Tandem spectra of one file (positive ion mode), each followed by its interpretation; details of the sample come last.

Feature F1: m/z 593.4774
strong (>30%): 73.065 [C4H9O+]
medium (5-30%): 55.055 [C4H7+] 57.071 [C4H9+] 67.054 [C5H7+] 69.071 [C5H9+] 71.086 [C5H11+] 81.070 [C6H9+] 83.086 [C6H11+] 93.070 [C7H9+] 95.085 [C7H11+] 97.101 [C7H13+] 104.108 107.086 [C8H11+] 109.102 119.087 121.103 123.117 [C9H15+] 133.103 135.118 137.134 139.113 145.124 184.076 279.237 316.205 447.355 557.466
weak (<5%): 294.245
Best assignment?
Tentative composition C36H65O6+. A better scan would help confirm this. Elutes at 5.7 min.

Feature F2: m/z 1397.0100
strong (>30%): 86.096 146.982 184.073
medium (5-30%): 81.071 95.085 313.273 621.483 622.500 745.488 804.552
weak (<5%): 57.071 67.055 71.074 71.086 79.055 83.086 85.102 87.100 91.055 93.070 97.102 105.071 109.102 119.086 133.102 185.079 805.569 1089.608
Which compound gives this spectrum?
Small ions: 95.085 C7H11+, 86.096 C5H12N+, 81.071 C6H9+. No confident formula. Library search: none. Elutes at 5.7 min.

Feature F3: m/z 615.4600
strong (>30%): 337.234 [C18H34NaO4+] 615.458 [precursor]
medium (5-30%): 69.070 [C5H9+] 81.071 [C6H9+] 97.102 [C7H13+] 109.102 [C8H13+] 119.087 299.260 [C18H35O3+] 335.225 338.241 339.254 [C20H35O4+] 426.432
weak (<5%): 57.071 [C4H9+] 59.050 [C3H7O+] 71.087 [C5H11+] 83.086 [C6H11+] 87.045 [C4H7O2+] 95.086 [C7H11+] 103.858 111.118 141.128 [C9H17O+] 170.093
What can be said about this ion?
C36H64NaO6+; most likely C36H64O6 as [M+Na]+. No structure assigned. Another ion of the same compound would help confirm this. Elutes at 5.8 min.

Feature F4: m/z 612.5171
strong (>30%): 57.071 [C4H9+] 67.054 [C5H7+] 69.070 [C5H9+] 81.070 [C6H9+] 83.086 [C6H11+] 89.060 93.071 [C7H9+] 95.085 [C7H11+] 97.101 [C7H13+] 107.087 109.101 [C8H13+] 121.103 123.118 139.114 203.131 [C13H17NO+•] 279.231 [C18H31O2+] 391.357 [C26H47O2+] 559.474 [C36H63O4+ loss of 2 H2O + NH3]
medium (5-30%): 71.086 [C5H11+] 97.065 [C6H9O+] 111.118 133.103 135.117 [C10H15+] 137.134 169.124 405.380 435.353 447.350
Identity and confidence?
Tentative composition C36H70NO6+. Elutes at 5.8 min.

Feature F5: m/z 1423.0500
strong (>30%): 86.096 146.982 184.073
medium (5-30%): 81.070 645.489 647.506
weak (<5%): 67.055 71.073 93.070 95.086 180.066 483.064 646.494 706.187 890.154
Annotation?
Small ions: 86.096 C5H12N+, 81.070 C6H9+. No confident formula. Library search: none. Elutes at 5.8 min.

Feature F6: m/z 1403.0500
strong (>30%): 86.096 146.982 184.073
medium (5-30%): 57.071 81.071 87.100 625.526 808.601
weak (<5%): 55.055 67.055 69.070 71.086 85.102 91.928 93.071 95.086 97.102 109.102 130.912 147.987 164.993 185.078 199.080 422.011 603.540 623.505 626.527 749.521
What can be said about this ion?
Small ions: 86.096 C5H12N+, 81.071 C6H9+, 57.071 C4H9+. No confident formula. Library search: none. Elutes at 5.8 min.

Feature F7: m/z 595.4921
strong (>30%): 67.054 [C5H7+] 69.070 [C5H9+] 81.070 [C6H9+] 83.086 [C6H11+] 93.070 [C7H9+] 95.085 [C7H11+] 97.101 [C7H13+] 107.085 [C8H11+] 109.101 [C8H13+] 121.101 [C9H13+] 123.117 [C9H15+] 139.114 203.131 279.231 [C18H31O2+]
medium (5-30%): 55.055 [C4H7+] 57.071 [C4H9+] 71.086 [C5H11+] 111.118 [C8H15+] 119.087 133.103 135.119 137.134 147.119 149.135 245.230 391.364 447.353 559.470 [C36H63O4+ loss of 2 H2O]
Identity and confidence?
C36H67O6+; most likely C36H66O6 as [M+H]+. No structure assigned. Elutes at 5.8 min.

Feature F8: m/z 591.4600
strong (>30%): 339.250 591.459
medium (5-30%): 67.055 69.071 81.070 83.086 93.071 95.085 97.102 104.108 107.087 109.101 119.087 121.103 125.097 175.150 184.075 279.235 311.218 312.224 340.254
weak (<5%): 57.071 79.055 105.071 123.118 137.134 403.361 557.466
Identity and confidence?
Tentative composition C36H63O6+. A better scan would help confirm this. Elutes at 5.8 min.

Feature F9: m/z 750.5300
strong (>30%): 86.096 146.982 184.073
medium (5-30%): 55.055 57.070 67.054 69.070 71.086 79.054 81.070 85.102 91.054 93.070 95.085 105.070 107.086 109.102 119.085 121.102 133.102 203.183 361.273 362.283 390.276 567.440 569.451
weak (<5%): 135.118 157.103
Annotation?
Small ions: 133.102 C10H13+, 119.085 C9H11+, 109.102 C8H13+, 107.086 C8H11+, 105.070 C8H9+, 95.085 C7H11+, 93.070 C7H9+, 91.054 C7H7+, 86.096 C5H12N+, 85.102 C6H13+, 81.070 C6H9+, 79.054 C6H7+, 71.086 C5H11+, 69.070 C5H9+, 67.054 C5H7+, 57.070 C4H9+, 55.055 C4H7+. No confident formula. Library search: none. Elutes at 5.8 min.

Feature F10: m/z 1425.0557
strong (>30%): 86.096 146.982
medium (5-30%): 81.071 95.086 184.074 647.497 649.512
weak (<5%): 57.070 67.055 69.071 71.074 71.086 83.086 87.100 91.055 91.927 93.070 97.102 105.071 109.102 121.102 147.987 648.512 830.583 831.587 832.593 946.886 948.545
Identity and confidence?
Small ions: 95.086 C7H11+, 86.096 C5H12N+, 81.071 C6H9+. No confident formula. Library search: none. Elutes at 5.9 min.

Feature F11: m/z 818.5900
strong (>30%): 184.073 [C5H15NO4P+]
medium (5-30%): 86.096 [C5H12N+] 146.982 185.077
weak (<5%): 57.070 60.081 69.071 71.086 81.071 85.102 104.108 125.000 [C2H6O4P+] 162.958 186.080
Annotation?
A weak lead: PC 36:2;O2, C44H84NO10P, [M+H]+. Elutes at 5.9 min.

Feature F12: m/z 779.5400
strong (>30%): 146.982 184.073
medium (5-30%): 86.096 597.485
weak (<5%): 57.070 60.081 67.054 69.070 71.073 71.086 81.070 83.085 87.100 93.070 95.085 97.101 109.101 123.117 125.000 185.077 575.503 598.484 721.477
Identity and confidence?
Composition C42H78NNaO8P+; not identified further. Class: Glycerophospholipids. The selected precursor is its M+1 isotope peak. Elutes at 5.9 min.

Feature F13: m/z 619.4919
strong (>30%): 339.250 [C18H36NaO4+] 619.490 [precursor]
medium (5-30%): 337.241 338.243 340.253
weak (<5%): 60.029 85.965 90.063 178.849 184.074 208.057 306.078 445.446 479.493
What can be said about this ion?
C36H68NaO6+; most likely C18H34O3 as [2M+Na]+. No structure assigned. Another ion of the same compound would help confirm this. Elutes at 5.9 min.

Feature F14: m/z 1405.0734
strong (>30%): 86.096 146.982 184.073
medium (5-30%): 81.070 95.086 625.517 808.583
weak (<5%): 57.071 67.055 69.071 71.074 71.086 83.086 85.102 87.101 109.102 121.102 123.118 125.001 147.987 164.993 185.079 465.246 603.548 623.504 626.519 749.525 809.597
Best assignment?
Small ions: 95.086 C7H11+, 86.096 C5H12N+, 81.070 C6H9+. No confident formula. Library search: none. Elutes at 5.9 min.

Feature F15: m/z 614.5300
strong (>30%): 57.070 [C4H9+] 69.070 [C5H9+] 71.086 [C5H11+] 81.070 [C6H9+] 83.086 [C6H11+] 95.085 [C7H11+] 97.101 [C7H13+] 109.101 [C8H13+] 111.117 [C8H15+] 121.101 [C9H13+] 245.226 [C18H29+] 263.236 [C18H31O+] 281.246 [C18H33O2+] 299.257 [C18H35O3+]
medium (5-30%): 55.055 [C4H7+] 67.054 [C5H7+] 107.085 [C8H11+] 119.085 [C9H11+] 123.117 [C9H15+] 125.132 [C9H17+] 133.101 [C10H13+] 135.117 [C10H15+] 139.113 147.117 [C11H15+] 149.134 161.132 [C12H17+] 175.148 [C13H19+] 179.145
Which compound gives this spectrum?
Tentative composition C36H72NO6+. Elutes at 5.9 min.

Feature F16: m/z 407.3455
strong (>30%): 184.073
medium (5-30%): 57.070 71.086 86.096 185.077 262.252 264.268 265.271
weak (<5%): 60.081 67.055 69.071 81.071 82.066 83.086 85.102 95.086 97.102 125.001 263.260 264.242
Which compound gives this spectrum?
Small ions: 86.096 C5H12N+, 71.086 C5H11+, 57.070 C4H9+. No confident formula. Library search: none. Elutes at 5.9 min.

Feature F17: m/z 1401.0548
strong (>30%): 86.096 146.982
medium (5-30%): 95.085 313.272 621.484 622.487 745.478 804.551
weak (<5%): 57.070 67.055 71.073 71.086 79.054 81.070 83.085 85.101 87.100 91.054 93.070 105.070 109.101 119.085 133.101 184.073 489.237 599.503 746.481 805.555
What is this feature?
Small ions: 95.085 C7H11+, 86.096 C5H12N+. No confident formula. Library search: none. Elutes at 6.0 min.

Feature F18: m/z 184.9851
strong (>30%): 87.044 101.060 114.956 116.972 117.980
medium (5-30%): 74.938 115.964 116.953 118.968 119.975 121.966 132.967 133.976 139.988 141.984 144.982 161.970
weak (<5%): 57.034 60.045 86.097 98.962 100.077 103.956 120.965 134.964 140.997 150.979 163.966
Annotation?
Reads as inorganic or metal-containing ion. Elutes at 6.0 min.

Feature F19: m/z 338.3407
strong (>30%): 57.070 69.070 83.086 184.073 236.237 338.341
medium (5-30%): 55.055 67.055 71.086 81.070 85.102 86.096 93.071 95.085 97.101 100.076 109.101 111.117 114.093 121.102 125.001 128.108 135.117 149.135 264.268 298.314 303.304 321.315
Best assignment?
Losses from the precursor: NH3 to 321.315, H2O + NH3 to 303.304. Small ions: 135.117 C10H15+, 111.117 C8H15+, 109.101 C8H13+, 97.101 C7H13+, 95.085 C7H11+, 93.071 C7H9+, 86.096 C5H12N+, 85.102 C6H13+, 83.086 C6H11+, 81.070 C6H9+, 71.086 C5H11+, 69.070 C5H9+, 67.055 C5H7+, 57.070 C4H9+, 55.055 C4H7+. No confident formula. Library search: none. Elutes at 6.0 min.

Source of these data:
Sample origin: Homo sapiens
Acquired on: Q Exactive
Preparation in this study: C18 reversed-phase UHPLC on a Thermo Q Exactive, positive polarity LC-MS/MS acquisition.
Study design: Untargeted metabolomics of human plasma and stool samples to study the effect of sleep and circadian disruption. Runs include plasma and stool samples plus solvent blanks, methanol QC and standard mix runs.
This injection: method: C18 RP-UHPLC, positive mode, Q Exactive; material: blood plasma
Title: ONR HumanStudy
